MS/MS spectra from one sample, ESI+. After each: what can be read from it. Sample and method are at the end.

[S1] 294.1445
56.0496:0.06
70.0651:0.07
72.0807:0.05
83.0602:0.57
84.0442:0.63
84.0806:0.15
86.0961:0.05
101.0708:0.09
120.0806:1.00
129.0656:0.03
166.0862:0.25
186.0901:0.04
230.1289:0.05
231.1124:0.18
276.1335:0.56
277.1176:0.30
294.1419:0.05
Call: [M+H]+ of C14H19N3O4; a weak lead is Gln-Phe, NC(=O)CCC(N)C(=O)NC(Cc1ccccc1)C(=O)O or something close to it. Retention time: 174 s.
Possible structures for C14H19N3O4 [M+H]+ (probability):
  Gln-Phe, NC(=O)CCC(N)C(=O)NC(Cc1ccccc1)C(=O)O 0.70
  other 0.30

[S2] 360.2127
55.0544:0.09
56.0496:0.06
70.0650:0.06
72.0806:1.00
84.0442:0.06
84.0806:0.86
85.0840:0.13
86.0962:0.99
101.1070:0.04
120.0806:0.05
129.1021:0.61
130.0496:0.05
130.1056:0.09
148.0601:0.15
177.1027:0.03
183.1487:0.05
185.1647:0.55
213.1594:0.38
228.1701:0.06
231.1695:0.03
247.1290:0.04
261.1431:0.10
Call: [M+H]+ of C16H29N3O6; a weak lead is Leu-Val-Glu, CC(C)CC(N)C(=O)NC(C(=O)NC(CCC(=O)O)C(=O)O)C(C)C or something close to it. Retention time: 181 s.
Possible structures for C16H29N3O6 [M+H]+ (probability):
  Val-Ile-Glu, CCC(C)C(NC(=O)C(N)C(C)C)C(=O)NC(CCC(=O)O)C(=O)O 0.06
  Leu-Val-Glu, CC(C)CC(N)C(=O)NC(C(=O)NC(CCC(=O)O)C(=O)O)C(C)C 0.04
  Ile-Val-Glu, CCC(C)C(N)C(=O)NC(C(=O)NC(CCC(=O)O)C(=O)O)C(C)C 0.04
  other 0.86

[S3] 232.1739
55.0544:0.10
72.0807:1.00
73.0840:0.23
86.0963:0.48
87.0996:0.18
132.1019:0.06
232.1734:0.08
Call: Likely formula C11H22N2O3 ([M+H]+, ion C11H23N2O3+). Likely class: Carboxylic acids and derivatives. The selected precursor is its M+1 isotope peak. Retention time: 183 s.

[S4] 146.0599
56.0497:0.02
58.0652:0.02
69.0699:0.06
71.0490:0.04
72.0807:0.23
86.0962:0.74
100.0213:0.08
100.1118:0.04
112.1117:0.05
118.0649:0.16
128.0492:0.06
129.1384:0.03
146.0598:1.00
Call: Ion formula C9H8NO+; adduct and structure open. Retention time: 183 s.

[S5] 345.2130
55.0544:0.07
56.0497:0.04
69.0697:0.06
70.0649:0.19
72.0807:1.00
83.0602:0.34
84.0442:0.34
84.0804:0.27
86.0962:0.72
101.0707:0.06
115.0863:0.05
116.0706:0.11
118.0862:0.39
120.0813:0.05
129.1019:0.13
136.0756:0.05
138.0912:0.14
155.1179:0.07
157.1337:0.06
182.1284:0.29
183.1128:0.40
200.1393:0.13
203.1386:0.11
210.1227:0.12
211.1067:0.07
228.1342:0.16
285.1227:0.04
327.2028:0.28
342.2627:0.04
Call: [M+H]+ of C15H28N4O5; a weak lead is Gln-Val-Val, CC(C)C(NC(=O)C(NC(=O)C(N)CCC(N)=O)C(C)C)C(=O)O or something close to it. Retention time: 184 s.
Possible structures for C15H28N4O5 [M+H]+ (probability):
  Gln-Val-Val, CC(C)C(NC(=O)C(NC(=O)C(N)CCC(N)=O)C(C)C)C(=O)O 0.39
  other 0.61

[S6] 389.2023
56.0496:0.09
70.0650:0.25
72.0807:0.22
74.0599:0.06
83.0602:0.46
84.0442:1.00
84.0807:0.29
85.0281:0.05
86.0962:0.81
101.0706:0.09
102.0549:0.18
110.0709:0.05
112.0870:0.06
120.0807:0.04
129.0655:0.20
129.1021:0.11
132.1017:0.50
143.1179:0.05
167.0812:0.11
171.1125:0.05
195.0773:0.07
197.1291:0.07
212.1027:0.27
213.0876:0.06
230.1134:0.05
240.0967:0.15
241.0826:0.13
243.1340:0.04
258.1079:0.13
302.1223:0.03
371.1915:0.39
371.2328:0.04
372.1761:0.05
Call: [M+H]+ of C16H28N4O7; a weak lead is Gln-Glu-Leu, CC(C)CC(NC(=O)C(CCC(=O)O)NC(=O)C(N)CCC(N)=O)C(=O)O or something close to it. Retention time: 185 s.
Possible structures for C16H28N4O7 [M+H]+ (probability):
  Gln-Glu-Leu, CC(C)CC(NC(=O)C(CCC(=O)O)NC(=O)C(N)CCC(N)=O)C(=O)O 0.34
  Gln-Glu-Ile, CCC(C)C(NC(=O)C(CCC(=O)O)NC(=O)C(N)CCC(N)=O)C(=O)O 0.09
  Glu-Gln-Leu, CC(C)CC(NC(=O)C(CCC(N)=O)NC(=O)C(N)CCC(=O)O)C(=O)O 0.08
  other 0.49

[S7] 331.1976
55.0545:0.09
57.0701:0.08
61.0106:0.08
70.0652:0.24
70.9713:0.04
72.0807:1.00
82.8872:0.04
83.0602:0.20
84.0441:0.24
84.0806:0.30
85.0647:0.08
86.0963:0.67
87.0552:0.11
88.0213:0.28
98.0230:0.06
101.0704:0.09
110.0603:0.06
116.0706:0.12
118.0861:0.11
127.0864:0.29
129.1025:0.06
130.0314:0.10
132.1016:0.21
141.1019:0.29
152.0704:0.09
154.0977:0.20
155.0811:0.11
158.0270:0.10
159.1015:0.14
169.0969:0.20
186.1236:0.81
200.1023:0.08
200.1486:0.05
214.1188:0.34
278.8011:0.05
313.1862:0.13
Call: [M+H]+ of C14H26N4O5; a weak lead is Asn-Val-Val, CC(C)C(NC(=O)C(NC(=O)C(N)CC(N)=O)C(C)C)C(=O)O or something close to it. Retention time: 185 s.
Possible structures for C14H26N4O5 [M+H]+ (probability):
  Asn-Val-Val, CC(C)C(NC(=O)C(NC(=O)C(N)CC(N)=O)C(C)C)C(=O)O 0.35
  Gln-Ala-Leu, CC(C)CC(NC(=O)C(C)NC(=O)C(N)CCC(N)=O)C(=O)O 0.04
  other 0.61

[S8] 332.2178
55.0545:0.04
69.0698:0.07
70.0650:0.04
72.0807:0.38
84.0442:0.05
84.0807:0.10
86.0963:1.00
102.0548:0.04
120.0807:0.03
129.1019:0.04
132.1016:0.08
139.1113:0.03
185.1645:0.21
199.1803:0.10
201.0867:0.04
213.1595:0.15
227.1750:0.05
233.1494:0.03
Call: Likely formula C15H29N3O5 ([M+H]+, ion C15H30N3O5+). Retention time: 186 s.
Possible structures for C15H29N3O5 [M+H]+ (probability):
  Ile-Ile-Ser, CCC(C)C(N)C(=O)NC(C(=O)NC(CO)C(=O)O)C(C)CC 0.09
  Ile-Leu-Ser, CCC(C)C(N)C(=O)NC(CC(C)C)C(=O)NC(CO)C(=O)O 0.08
  Leu-Ile-Ser, CCC(C)C(NC(=O)C(N)CC(C)C)C(=O)NC(CO)C(=O)O 0.07
  Leu-Leu-Ser, CC(C)CC(N)C(=O)NC(CC(C)C)C(=O)NC(CO)C(=O)O 0.05
  other 0.71

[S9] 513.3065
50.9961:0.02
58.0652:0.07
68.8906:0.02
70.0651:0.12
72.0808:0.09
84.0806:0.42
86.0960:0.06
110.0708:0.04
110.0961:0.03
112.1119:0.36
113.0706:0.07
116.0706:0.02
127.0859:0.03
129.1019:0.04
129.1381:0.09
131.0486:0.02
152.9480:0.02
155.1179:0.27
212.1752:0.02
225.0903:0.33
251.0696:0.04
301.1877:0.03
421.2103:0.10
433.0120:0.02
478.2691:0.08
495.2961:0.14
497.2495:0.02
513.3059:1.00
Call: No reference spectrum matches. Candidate ion formulas, none certain: C28H41N4O5+ (100% of fragment height). The first would be C28H40N4O5 as [M+H]+. Precursor loses H2O to 495.2961, H2O + NH3 to 478.2691. Small ions: 155.1179 C8H15N2O+, 129.1381 C7H17N2+, 113.0706 C5H9N2O+, 112.1119 C7H14N+, 84.0806 C5H10N+, 72.0808 C4H10N+, 70.0651 C4H8N+, 58.0652 C3H8N+. Possible markers: 84.0806 (lysine or pipecolate immonium), 70.0651 (proline immonium). Retention time: 188 s.

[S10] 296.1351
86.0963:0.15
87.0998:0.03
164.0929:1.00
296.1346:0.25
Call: Tentatively N6,N6-Dimethyladenosine, CN(C)c1ncnc2c1ncn2C1OC(CO)C(O)C1O (C12H17N5O4, [M+H]+). Likely class: Purine nucleosides. Retention time: 189 s.
Possible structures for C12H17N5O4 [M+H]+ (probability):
  N6,N6-Dimethyladenosine, CN(C)c1ncnc2c1ncn2C1OC(CO)C(O)C1O 0.57
  other 0.43

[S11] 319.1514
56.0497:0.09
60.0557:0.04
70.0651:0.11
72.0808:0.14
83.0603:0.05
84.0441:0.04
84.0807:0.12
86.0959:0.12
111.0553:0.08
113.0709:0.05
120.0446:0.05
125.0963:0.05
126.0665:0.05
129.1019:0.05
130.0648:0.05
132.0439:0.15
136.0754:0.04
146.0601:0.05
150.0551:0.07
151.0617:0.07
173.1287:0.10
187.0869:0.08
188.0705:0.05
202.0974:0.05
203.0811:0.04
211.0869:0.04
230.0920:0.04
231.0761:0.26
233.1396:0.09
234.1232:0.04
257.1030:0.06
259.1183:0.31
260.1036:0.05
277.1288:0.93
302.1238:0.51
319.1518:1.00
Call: Tentative composition C14H19N6O3+. This scan alone may not settle the call. Retention time: 190 s.

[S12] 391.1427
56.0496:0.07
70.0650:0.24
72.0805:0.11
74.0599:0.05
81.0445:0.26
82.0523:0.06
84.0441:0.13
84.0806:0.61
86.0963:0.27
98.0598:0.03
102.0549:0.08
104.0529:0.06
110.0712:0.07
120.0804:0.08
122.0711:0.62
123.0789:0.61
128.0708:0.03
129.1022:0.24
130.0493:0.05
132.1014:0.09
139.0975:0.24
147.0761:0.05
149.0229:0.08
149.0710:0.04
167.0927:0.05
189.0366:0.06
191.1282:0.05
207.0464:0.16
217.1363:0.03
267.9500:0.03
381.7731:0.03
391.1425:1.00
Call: Tentative composition C16H24NO10+. The selected precursor is its M+1 isotope peak. Retention time: 191 s.

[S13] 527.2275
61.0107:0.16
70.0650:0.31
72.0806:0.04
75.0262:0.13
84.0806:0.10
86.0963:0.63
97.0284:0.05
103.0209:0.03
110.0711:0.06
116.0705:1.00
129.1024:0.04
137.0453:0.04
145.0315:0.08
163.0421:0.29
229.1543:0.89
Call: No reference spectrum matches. Formula: undetermined. Small ions: 116.0705 C5H10NO2+, 110.0711 C5H8N3+, 86.0963 C5H12N+, 84.0806 C5H10N+, 70.0650 C4H8N+. Possible markers: 86.0963 (leucine or isoleucine immonium), 70.0650 (proline immonium). Retention time: 192 s.

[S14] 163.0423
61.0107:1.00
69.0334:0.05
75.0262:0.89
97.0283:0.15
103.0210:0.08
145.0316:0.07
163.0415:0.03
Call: Tentatively 5-methylsulfanyl-3-oxopentanoic acid, CSCCC(=O)CC(=O)O (C6H10O3S, [M+H]+). Retention time: 193 s.
Possible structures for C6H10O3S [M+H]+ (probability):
  5-methylsulfanyl-3-oxopentanoic acid, CSCCC(=O)CC(=O)O 0.56
  1,2-dihydroxy-5-(methylthio)pent-1-en-3-one, CSCCC(=O)C(O)=CO 0.13
  other 0.31

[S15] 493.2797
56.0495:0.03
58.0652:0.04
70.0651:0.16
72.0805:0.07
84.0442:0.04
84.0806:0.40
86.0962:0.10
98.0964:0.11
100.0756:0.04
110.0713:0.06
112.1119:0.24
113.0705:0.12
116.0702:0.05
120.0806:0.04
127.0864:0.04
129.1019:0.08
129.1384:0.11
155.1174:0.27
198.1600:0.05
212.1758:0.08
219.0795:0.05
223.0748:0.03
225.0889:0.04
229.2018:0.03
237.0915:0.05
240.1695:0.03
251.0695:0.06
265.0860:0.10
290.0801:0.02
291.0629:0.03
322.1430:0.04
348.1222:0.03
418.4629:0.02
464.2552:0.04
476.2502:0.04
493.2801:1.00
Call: [M+H]+ of C28H36N4O4; a weak lead is O=C1CC2NCCCNCCCCN(CCCN1)C(=O)C1c3c(cccc32)OC1c1ccc(O)cc1 or something close to it. Retention time: 193 s.
Possible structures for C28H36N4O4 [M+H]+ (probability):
  O=C1C2c3cc(ccc3OC2c2ccc(O)cc2)C2CC(O)=NCCCN1CCCCNCCCN2 0.30
  O=C1CC2NCCCNCCCCN(CCCN1)C(=O)C1c3c(cccc32)OC1c1ccc(O)cc1 0.18
  O=C1CC2NCCCNCCCCN(CCCN1)C(=O)C=Cc1ccc(O)c(c1)Oc1ccc2cc1 0.08
  other 0.44

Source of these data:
Organism or sample type: Mus musculus
Instrument: Q Exactive
Sample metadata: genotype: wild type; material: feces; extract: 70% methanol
Title: BAAT knockout mouse metabolome
